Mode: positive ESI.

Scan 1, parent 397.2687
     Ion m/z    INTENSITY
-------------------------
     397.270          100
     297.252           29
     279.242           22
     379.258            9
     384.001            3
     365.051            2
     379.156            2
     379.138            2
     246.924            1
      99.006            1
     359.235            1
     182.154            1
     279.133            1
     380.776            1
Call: Ion formula probably C21H37N2O5+. A better scan would help confirm this. Eluted at 5.4 min.
Peak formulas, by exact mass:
  397.270 precursor
  379.258 C21H35N2O4+ (H2O lost)
  297.252 C17H33N2O2+
  279.242 C17H31N2O+
  99.006 C4H3O3+

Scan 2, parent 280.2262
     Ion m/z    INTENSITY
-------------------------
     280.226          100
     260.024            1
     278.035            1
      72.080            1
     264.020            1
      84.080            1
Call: Ion formula probably C17H30NO2+. Eluted at 4.9 min.

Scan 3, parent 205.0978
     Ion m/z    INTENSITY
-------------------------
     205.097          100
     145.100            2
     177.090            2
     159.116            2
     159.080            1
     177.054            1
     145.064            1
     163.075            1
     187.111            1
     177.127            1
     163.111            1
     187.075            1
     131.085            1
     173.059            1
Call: Composition C11H13N2O2+; not identified further. Eluted at 4.9 min.

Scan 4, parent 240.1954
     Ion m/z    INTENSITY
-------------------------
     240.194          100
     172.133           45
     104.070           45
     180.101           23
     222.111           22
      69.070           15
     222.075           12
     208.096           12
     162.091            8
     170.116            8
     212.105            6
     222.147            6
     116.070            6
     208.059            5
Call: Composition C14H26NO2+; not identified further. A better scan would help confirm this. Eluted at 4.5 min.
Peak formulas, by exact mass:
  240.194 precursor
  172.133 C9H18NO2+ (C5H8 lost)
  170.116 C9H16NO2+ (C5H10 lost)
  116.070 C5H10NO2+
  104.070 C4H10NO2+
  69.070 C5H9+

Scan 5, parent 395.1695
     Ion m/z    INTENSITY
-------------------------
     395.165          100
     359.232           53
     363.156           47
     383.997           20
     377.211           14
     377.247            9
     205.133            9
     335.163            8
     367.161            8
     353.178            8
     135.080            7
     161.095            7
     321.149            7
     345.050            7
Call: Low-mass fragments fit 135.080 C9H11O+. Eluted at 5.4 min.

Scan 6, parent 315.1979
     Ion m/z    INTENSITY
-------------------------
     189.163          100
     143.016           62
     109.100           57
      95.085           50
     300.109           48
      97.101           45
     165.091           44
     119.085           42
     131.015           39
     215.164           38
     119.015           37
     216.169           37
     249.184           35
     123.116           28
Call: Low-mass fragments fit 123.116 C9H15+, 109.100 C8H13+, 97.101 C7H13+, 95.085 C7H11+. Formula candidates: C17H31O3S+, score 0.39. Eluted at 5.3 min.

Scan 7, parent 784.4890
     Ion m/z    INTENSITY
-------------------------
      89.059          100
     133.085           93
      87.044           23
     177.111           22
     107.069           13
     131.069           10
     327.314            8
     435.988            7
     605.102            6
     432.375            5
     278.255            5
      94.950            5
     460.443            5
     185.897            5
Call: Likely HO-PEG17-OH, OCCOCCOCCOCCOCCOCCOCCOCCOCCOCCOCCOCCOCCOCCOCCOCCOCCO (C34H70O18, [M+NH4]+). Class: Organooxygen compounds. Eluted at 4.8 min.
Peak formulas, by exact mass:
  177.111 C8H17O4+ from *CCOCCOCCOCCO
  133.085 C6H13O3+ from *CCOCCOCCO
  131.069 C6H11O3+
  107.069 C4H11O3+ from *OCCOCCO
  89.059 C4H9O2+ from *CCOCCO
  87.044 C4H7O2+
Ranked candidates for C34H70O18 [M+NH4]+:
  HO-PEG17-OH, OCCOCCOCCOCCOCCOCCOCCOCCOCCOCCOCCOCCOCCOCCOCCOCCOCCO: 0.84
  none of these: 0.16

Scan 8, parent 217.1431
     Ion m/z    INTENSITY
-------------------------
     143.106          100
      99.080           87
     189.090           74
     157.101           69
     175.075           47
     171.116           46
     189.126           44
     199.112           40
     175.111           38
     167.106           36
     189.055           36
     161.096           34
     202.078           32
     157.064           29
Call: Ion C11H21O4+, likely [M+H]+ of C11H20O4; structure open. Eluted at 5.5 min.

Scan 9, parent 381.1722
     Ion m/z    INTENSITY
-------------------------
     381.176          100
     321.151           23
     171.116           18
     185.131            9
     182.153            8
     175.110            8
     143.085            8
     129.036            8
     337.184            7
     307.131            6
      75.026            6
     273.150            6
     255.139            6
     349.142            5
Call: Losses from the precursor: C2H4O2 to 321.151. Low-mass fragments fit 171.116 C13H15+, 143.085 C11H11+. Eluted at 5.1 min.

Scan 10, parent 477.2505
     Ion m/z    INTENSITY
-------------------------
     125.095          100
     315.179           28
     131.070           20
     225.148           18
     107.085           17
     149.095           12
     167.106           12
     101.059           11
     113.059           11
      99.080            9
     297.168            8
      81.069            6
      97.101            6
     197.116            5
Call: Low-mass fragments fit 149.095 C10H13O+, 131.070 C6H11O3+, 125.095 C8H13O+, 107.085 C8H11+, 99.080 C6H11O+, 97.101 C7H13+, 81.069 C6H9+. Formula candidates: C25H38N2O5P+, score 0.41. Eluted at 5.4 min.

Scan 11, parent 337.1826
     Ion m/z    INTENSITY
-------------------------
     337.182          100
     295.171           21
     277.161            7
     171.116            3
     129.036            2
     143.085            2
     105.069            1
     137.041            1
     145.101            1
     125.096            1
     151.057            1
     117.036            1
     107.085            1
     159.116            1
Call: Ion formula probably C19H29O3S+. Eluted at 5.3 min.
Peak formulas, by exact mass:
  337.182 precursor
  295.171 C17H27O2S+ (C2H2O lost)
  277.161 C17H25OS+ (C2H4O2 lost)
  171.116 C13H15+
  159.116 C12H15+
  151.057 C9H11S+
  145.101 C11H13+
  143.085 C11H11+
  137.041 C8H9S+
  129.036 C6H9OS+
  125.096 C8H13O+
  117.036 C5H9OS+
  107.085 C8H11+
  105.069 C8H9+

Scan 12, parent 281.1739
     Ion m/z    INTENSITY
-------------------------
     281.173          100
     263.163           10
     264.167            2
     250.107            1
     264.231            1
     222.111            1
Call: Ion C16H25O4+, likely [M+H]+ of C16H24O4; structure open. Eluted at 5.0 min.
Peak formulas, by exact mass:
  281.173 precursor
  263.163 C16H23O3+ (H2O lost)

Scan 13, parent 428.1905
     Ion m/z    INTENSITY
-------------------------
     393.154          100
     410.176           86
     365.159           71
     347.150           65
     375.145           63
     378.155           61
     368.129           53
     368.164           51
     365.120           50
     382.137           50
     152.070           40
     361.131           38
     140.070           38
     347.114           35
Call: Ion formula probably C20H30NO9+. Eluted at 4.6 min.

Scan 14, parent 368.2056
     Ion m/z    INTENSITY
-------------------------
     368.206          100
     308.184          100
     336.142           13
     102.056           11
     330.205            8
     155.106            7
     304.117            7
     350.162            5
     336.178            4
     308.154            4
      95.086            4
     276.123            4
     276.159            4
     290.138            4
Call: Ion C19H30NO6+, likely [M+H]+ of C19H29NO6; structure open. Eluted at 5.1 min.
Peak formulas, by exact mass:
  368.206 precursor
  336.178 C18H26NO5+ (CH4O lost)
  308.184 C17H26NO4+ (C2H4O2 lost)
  155.106 C9H15O2+

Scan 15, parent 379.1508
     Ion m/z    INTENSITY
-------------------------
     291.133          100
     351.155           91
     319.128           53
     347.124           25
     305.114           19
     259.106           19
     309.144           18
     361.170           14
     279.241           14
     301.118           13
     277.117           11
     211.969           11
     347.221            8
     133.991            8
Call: Ion formula probably C18H23N2O7+. Eluted at 5.3 min.
Peak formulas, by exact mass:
  351.155 C17H23N2O6+ (CO lost)
  347.124 C17H19N2O6+ (CH4O lost)
  319.128 C16H19N2O5+ (C2H4O2 lost)
  309.144 C15H21N2O5+ (C3H2O2 lost)
  301.118 C16H17N2O4+ (C2H6O3 lost)
  291.133 C15H19N2O4+ (C3H4O3 lost)
  277.117 C14H17N2O4+
  259.106 C14H15N2O3+

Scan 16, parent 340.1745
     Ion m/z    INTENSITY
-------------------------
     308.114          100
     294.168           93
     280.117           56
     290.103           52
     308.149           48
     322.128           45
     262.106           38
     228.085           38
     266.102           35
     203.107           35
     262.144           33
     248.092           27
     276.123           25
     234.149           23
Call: Ion C17H26NO6+, likely [M+H]+ of C17H25NO6; structure open. Eluted at 4.7 min.
Peak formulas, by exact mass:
  308.149 C16H22NO5+ (CH4O lost)
  294.168 C16H24NO4+ (CH2O2 lost)
  280.117 C14H18NO5+ (C3H8O lost)
  276.123 C15H18NO4+ (C2H8O2 lost)
  262.106 C14H16NO4+ (C3H10O2 lost)
  234.149 C14H20NO2+
  228.085 C10H14NO5+
  203.107 C13H15O2+

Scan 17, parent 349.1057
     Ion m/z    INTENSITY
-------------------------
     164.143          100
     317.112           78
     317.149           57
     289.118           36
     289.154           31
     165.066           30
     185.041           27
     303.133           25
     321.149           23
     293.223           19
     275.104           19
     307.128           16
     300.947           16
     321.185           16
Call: Losses from the precursor: C2H2O3 to 275.104. Low-mass fragments fit 164.143 C11H18N+. Eluted at 5.3 min.

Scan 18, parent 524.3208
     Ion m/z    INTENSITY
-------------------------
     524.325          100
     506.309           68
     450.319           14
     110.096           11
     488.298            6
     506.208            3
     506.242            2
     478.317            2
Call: Losses from the precursor: H2O to 506.309, C2H2O3 to 450.319. Formula candidates: C28H46NO8+, score 0.94. If right, neutral C28H45NO8, [M+H]+. Assuming C28H46NO8+: fragment formulas: 506.309 C28H44NO7+, 488.298 C28H42NO6+, 450.319 C26H44NO5+, 110.096 C7H12N+. Eluted at 4.9 min.

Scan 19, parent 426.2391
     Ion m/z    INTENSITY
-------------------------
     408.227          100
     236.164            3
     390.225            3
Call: Ion formula probably C23H37ClNO4+. Eluted at 5.5 min.
Peak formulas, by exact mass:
  408.227 C23H35ClNO3+ (H2O lost)
Ranked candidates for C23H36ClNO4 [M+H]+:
  CC(=CCC1CCCC2(CCCC2C(C)C=CC(O)C=C(Cl)CCO)N1)C(=O)O: 0.41
  none of these: 0.59

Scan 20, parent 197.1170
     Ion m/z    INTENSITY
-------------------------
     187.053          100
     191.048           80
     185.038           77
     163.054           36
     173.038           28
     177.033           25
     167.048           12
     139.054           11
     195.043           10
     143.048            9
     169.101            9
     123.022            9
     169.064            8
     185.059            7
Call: No confident match or formula. Eluted at 4.5 min.

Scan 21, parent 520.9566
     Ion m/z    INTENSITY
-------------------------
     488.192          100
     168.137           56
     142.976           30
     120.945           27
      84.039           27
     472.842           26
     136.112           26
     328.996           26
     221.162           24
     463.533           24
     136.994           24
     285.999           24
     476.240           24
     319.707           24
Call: Low-mass fragments fit 136.112 C9H14N+. Eluted at 5.0 min.

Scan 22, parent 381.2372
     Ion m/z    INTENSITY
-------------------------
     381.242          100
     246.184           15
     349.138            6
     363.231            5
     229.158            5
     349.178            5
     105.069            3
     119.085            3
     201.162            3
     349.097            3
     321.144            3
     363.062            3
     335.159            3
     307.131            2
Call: Low-mass fragments fit 119.085 C9H11+, 105.069 C8H9+. Eluted at 4.9 min.

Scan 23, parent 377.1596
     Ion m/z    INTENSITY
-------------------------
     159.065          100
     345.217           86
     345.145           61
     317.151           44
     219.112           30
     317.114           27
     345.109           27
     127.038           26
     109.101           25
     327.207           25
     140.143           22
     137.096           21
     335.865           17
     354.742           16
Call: Low-mass fragments fit 140.143 C9H18N+, 137.096 C9H13O+, 127.038 C6H7O3+, 109.101 C8H13+. Eluted at 5.2 min.

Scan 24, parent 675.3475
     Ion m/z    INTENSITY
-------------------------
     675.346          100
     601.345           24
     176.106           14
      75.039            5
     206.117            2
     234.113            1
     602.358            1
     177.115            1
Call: Losses from the precursor: C2H2O3 to 601.345. Formula candidates: C35H51N2O11+, score 0.15. Eluted at 5.0 min.

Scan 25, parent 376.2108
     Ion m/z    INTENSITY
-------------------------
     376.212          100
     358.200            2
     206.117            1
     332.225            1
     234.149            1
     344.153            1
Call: Ion C21H30NO5+, likely [M+H]+ of C21H29NO5; structure open. Eluted at 4.5 min.
Peak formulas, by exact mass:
  376.212 precursor
  358.200 C21H28NO4+ (H2O lost)
  234.149 C14H20NO2+
  206.117 C12H16NO2+
Ranked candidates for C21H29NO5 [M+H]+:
  CCC1C2C(CCCN3C(C4CCC(=O)O4)CCC23)OC12C=C(C)C(=O)O2: 0.46
  none of these: 0.54

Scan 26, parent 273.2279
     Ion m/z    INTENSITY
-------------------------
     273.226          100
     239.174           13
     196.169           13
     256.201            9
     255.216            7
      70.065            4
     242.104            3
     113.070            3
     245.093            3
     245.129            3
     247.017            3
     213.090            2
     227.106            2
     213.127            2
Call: Composition C13H29N4O2+; not identified further. Eluted at 4.5 min.
Peak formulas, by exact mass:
  273.226 precursor
  256.201 C13H26N3O2+ (NH3 lost)
  255.216 C13H27N4O+ (H2O lost)
  196.169 C12H22NO+ (CH7N3O lost)
  113.070 C5H9N2O+
  70.065 C4H8N+
Ranked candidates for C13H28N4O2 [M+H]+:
  CCCCCCCNC(CCCNC(=N)N)C(=O)O: 0.33
  CCCCCC(C)NC(CCCNC(=N)N)C(=O)O: 0.11
  none of these: 0.56

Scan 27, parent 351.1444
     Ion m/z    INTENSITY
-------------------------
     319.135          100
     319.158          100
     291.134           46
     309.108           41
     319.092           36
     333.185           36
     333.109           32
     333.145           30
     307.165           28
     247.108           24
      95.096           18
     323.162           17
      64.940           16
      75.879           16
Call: Ion formula probably C18H23O7+. A better scan would help confirm this. Eluted at 4.5 min.

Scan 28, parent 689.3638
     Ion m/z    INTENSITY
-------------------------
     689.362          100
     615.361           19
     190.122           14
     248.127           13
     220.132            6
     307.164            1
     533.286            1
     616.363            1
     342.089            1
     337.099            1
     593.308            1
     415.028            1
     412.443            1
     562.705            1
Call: Losses from the precursor: C2H2O3 to 615.361. Formula candidates: C36H53N2O11+, score 0.25. Eluted at 5.2 min.

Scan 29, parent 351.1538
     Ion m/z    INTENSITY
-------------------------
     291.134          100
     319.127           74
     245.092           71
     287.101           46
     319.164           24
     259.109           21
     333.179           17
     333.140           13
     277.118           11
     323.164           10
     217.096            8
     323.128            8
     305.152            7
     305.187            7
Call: Losses from the precursor: CH4O to 319.127. Formula candidates: C17H23N2O6+, score 0.72; C13H29NaO7P+, score 0.27. If right, neutral C17H22N2O6, [M+H]+. Assuming C17H23N2O6+: peaks explained: 319.127 C16H19N2O5+, 291.134 C15H19N2O4+, 287.101 C15H15N2O4+, 277.118 C14H17N2O4+, 245.092 C13H13N2O3+, 217.096 C12H13N2O2+. Eluted at 5.5 min.

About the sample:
Source given for the study: environmental samples
Instrument: LTQ Orbitrap Elite
Material: seawater dissolved organic matter
Setting: coastal pier, diel sampling
Method: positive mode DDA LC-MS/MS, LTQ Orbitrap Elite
Extract: PPL solid-phase extraction
Data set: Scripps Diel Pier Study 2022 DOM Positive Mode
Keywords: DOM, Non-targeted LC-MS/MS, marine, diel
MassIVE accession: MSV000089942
